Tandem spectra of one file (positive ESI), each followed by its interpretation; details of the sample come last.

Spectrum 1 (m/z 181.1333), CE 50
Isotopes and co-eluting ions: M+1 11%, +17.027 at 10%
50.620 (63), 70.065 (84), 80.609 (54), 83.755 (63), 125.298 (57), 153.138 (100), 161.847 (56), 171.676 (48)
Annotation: Ion formula C10H17N2O+; adduct and structure open. Some main peaks are unassigned, so the spectrum may be mixed. tR 1199 s.

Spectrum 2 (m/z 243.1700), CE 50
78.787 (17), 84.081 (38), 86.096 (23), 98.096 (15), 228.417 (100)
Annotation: Likely formula C12H22N2O3 ([M+H]+, ion C12H23N2O3+). Some main peaks are unassigned, so the spectrum may be mixed. The spectrum may be mixed. tR 1199 s.

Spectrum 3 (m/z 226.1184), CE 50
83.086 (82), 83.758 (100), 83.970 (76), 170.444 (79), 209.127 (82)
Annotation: Ion formula C10H16N3O3+; adduct and structure open. Another ion of the same compound would help confirm this. Some main peaks are unassigned, so the spectrum may be mixed. The spectrum may be mixed. tR 1199 s.

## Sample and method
Instrument: Thermo Orbitrap Exploris 240
Run type: blank
Sample metadata: material: Bacterial cells
Title: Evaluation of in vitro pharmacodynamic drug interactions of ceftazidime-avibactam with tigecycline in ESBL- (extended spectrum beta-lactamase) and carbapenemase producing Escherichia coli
